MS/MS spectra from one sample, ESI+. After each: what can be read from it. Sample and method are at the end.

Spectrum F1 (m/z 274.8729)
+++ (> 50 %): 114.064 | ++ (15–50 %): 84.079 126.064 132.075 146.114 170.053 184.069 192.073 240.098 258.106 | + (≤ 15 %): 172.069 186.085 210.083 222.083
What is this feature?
No annotation. Observed at 0.3 min.

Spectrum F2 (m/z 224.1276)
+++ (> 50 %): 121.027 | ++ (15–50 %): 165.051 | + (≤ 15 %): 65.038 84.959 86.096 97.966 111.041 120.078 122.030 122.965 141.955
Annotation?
Losses from the precursor: C3H9N to 165.051. Ranked ion formulas (unconfirmed): C12H18NO3+, score 0.61. If right, neutral C12H17NO3, [M+H]+. Under C12H18NO3+: assigned ions: 165.051 C9H9O3+, 121.027 C7H5O2+, 120.078 C8H10N+, 111.041 C6H7O2+, 86.096 C5H12N+, 65.038 C5H5+. Observed at 1.9 min.

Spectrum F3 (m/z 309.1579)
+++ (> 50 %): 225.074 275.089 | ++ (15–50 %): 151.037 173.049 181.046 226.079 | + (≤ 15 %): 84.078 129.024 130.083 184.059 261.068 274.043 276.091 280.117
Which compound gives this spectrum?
Fragments with one fitting formula: 84.078 C5H10N+. Observed at 2.9 min.

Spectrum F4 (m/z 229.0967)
+++ (> 50 %): 183.089 [C12H11N2+ loss of CH2O2] | ++ (15–50 %): 115.052 [C9H7+] 184.094 | + (≤ 15 %): 84.958 92.999 104.055 113.964 116.056 129.052 143.071 156.078 [C11H10N+ loss of C2H3NO2] 168.064 182.082
What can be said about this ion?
[M+H]+ of C13H12N2O2, probably CC1=NC(C(=O)O)Cc2c1[nH]c1ccccc21. Observed at 3.2 min.
Ranked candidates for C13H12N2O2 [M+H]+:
0.70 CC1=NC(C(=O)O)Cc2c1[nH]c1ccccc21
0.30 not listed

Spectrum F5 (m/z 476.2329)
+++ (> 50 %): 221.078 [C12H13O4+] | + (≤ 15 %): 110.068 130.084 [C6H12NO2+] 145.026 177.051 [C10H9O3+] 200.139 222.084 268.161 274.099 328.126 401.162 417.148 [C22H25O8+ loss of C3H9N] 456.533
Best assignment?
Ion formula probably C25H34NO8+. Observed at 3.4 min.

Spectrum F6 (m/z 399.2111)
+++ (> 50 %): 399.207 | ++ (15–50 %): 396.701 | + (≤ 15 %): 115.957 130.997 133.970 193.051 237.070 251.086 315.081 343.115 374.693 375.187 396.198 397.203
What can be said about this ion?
Unassigned. Observed at 3.7 min.

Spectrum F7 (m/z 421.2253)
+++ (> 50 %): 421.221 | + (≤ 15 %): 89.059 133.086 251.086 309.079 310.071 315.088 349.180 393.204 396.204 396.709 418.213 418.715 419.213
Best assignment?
Fragments with one fitting formula: 89.059 C4H9O2+. Observed at 3.7 min.

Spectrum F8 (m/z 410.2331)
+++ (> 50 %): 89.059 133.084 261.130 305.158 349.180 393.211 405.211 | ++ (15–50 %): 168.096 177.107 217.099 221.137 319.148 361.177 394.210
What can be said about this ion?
Fragments with one fitting formula: 89.059 C4H9O2+. Often a marker: 89.059 (polyethylene glycol unit); isomers are possible. Observed at 3.7 min.

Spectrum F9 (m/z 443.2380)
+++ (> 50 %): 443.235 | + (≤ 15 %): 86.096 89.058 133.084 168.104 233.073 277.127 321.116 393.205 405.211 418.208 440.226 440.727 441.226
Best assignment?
Fragments with one fitting formula: 89.058 C4H9O2+, 86.096 C5H12N+. Observed at 3.8 min.

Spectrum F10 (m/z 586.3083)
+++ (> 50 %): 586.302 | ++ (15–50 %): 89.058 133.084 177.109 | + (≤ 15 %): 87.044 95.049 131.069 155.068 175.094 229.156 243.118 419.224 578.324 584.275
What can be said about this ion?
Fragments with one fitting formula: 89.058 C4H9O2+, 87.044 C4H7O2+. Often a marker: 89.058 (polyethylene glycol unit); isomers are possible. Observed at 3.9 min.

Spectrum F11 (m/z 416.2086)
+++ (> 50 %): 165.052 [C9H9O3+] 207.062 [C11H11O4+] | ++ (15–50 %): 107.047 [C7H7O+] 121.027 [C7H5O2+] 211.072 [C14H11O2+] 239.068 [C15H11O3+] 251.090 [C13H15O5+] 357.131 [C20H21O6+ loss of C3H9N] | + (≤ 15 %): 73.028 [C3H5O2+] 166.054 208.066 252.085 [C12H14NO5+] 271.092 [C16H15O4+] 358.134
Annotation?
Ion formula probably C23H30NO6+. Observed at 4.0 min.

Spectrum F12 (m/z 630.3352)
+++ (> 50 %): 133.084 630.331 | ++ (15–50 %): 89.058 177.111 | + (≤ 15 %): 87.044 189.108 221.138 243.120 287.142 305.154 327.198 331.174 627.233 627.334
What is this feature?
Fragments with one fitting formula: 89.058 C4H9O2+, 87.044 C4H7O2+. Often a marker: 89.058 (polyethylene glycol unit); isomers are possible. Observed at 4.0 min.

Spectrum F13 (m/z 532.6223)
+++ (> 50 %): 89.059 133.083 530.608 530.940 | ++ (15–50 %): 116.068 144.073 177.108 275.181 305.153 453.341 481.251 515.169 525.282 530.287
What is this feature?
Fragments with one fitting formula: 144.073 C5H10N3O2+, 116.068 C5H10NO2+, 89.059 C4H9O2+. Often a marker: 89.059 (polyethylene glycol unit); isomers are possible. Observed at 4.1 min.

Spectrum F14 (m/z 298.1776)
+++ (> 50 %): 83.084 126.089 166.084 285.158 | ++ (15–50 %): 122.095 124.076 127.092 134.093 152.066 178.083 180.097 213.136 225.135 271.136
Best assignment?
Fragments with one fitting formula: 83.084 C6H11+. Ranked ion formulas (unconfirmed): C14H24N3O4+, score 0.12. Observed at 4.4 min.

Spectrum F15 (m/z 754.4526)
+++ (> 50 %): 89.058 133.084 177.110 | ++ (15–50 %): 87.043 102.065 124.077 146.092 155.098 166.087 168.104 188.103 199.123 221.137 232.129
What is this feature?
Fragments with one fitting formula: 89.058 C4H9O2+, 87.043 C4H7O2+. Often a marker: 89.058 (polyethylene glycol unit); isomers are possible. Observed at 4.8 min.

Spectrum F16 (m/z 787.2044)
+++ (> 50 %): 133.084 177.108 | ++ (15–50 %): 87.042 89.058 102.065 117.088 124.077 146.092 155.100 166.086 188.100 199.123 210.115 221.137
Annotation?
Fragments with one fitting formula: 89.058 C4H9O2+, 87.042 C4H7O2+. Often a marker: 89.058 (polyethylene glycol unit); isomers are possible. Observed at 4.8 min.

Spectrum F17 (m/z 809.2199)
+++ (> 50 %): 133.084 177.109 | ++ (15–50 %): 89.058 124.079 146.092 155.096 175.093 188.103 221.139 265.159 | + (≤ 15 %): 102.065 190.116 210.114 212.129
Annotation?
Fragments with one fitting formula: 89.058 C4H9O2+. Often a marker: 89.058 (polyethylene glycol unit); isomers are possible. Observed at 4.8 min.

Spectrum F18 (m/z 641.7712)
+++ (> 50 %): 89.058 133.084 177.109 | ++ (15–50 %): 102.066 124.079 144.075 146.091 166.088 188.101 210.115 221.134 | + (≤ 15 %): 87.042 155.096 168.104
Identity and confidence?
Fragments with one fitting formula: 89.058 C4H9O2+, 87.042 C4H7O2+. Often a marker: 89.058 (polyethylene glycol unit); isomers are possible. Observed at 4.8 min.

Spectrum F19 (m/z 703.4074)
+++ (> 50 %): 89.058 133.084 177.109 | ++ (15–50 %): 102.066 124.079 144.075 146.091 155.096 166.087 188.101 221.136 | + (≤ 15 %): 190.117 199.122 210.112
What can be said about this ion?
Fragments with one fitting formula: 89.058 C4H9O2+. Often a marker: 89.058 (polyethylene glycol unit); isomers are possible. Observed at 4.9 min.

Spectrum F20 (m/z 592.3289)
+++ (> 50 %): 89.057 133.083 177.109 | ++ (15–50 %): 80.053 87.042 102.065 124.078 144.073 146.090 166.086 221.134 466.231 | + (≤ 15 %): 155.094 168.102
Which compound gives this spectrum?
Fragments with one fitting formula: 144.073 C5H10N3O2+, 89.057 C4H9O2+, 87.042 C4H7O2+. Often a marker: 89.057 (polyethylene glycol unit); isomers are possible. Observed at 4.9 min.

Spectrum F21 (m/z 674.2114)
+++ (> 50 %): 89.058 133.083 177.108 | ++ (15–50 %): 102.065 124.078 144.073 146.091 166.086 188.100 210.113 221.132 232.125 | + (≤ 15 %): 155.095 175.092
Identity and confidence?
Fragments with one fitting formula: 89.058 C4H9O2+. Often a marker: 89.058 (polyethylene glycol unit); isomers are possible. Observed at 4.9 min.

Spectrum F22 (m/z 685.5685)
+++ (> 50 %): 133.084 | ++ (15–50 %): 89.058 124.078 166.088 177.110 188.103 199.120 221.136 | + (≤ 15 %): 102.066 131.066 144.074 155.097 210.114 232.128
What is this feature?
Fragments with one fitting formula: 89.058 C4H9O2+. Often a marker: 89.058 (polyethylene glycol unit); isomers are possible. Observed at 4.9 min.

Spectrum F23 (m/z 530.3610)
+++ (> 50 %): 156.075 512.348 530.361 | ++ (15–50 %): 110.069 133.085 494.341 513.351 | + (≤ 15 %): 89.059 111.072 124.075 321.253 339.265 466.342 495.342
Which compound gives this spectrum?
Ranked ion formulas (unconfirmed): C28H53NO6P+, score 0.76. If right, neutral C28H52NO6P, [M+H]+. Under C28H53NO6P+: peaks explained: 512.348 C28H51NO5P+, 321.253 C17H38O3P+, 156.075 C4H15NO3P+, 124.075 C7H10NO+. Observed at 4.9 min.

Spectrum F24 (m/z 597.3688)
+++ (> 50 %): 180.099 [C10H14NO2+] 305.183 | ++ (15–50 %): 430.269 | + (≤ 15 %): 126.090 [C7H12NO+] 166.086 168.099 181.104 303.169 306.187 344.170 370.252 375.710 431.263
What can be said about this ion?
Tentatively Stercobilinogen, CCC1C(=O)NC(Cc2[nH]c(Cc3[nH]c(CC4NC(=O)C(C)C4CC)c(C)c3CCC(=O)O)c(CCC(=O)O)c2C)C1C (C33H48N4O6, [M+H]+). Class: Tetrapyrroles and derivatives. Observed at 5.1 min.
Ranked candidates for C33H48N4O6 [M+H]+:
0.58 Stercobilinogen, CCC1C(=O)NC(Cc2[nH]c(Cc3[nH]c(CC4NC(=O)C(C)C4CC)c(C)c3CCC(=O)O)c(CCC(=O)O)c2C)C1C
0.42 not listed

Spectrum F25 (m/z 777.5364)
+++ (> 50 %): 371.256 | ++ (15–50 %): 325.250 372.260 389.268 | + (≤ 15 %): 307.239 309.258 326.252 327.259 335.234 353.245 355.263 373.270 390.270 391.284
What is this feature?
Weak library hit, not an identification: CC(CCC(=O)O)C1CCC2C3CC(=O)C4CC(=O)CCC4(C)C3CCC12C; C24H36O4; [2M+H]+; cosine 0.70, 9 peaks. Observed at 6.1 min.

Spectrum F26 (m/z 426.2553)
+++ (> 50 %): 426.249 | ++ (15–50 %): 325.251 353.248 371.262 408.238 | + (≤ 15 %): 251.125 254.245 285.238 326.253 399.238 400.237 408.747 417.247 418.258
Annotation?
Losses from the precursor: H2O to 408.238, HCN to 399.238. Observed at 6.1 min.

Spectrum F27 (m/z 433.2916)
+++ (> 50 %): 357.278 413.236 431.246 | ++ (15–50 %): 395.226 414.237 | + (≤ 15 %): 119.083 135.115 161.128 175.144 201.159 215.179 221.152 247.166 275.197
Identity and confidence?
Composition C24H42NaO5+; not identified further. Another ion of the same compound would help confirm this. Some main peaks are unassigned, so the spectrum may be mixed. Observed at 6.3 min.

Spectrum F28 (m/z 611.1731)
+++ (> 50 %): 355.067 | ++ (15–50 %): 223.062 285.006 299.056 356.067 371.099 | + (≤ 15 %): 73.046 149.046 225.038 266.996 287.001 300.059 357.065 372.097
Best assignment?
Likely siloxane background ion. Observed at 9.5 min.

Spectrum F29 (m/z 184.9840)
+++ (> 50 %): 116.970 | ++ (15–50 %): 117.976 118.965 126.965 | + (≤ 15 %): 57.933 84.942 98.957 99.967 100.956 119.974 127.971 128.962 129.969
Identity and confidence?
Likely inorganic or metal-containing ion. Observed at 11.1 min.

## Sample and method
Organism: Homo sapiens
MS platform: maXis
Study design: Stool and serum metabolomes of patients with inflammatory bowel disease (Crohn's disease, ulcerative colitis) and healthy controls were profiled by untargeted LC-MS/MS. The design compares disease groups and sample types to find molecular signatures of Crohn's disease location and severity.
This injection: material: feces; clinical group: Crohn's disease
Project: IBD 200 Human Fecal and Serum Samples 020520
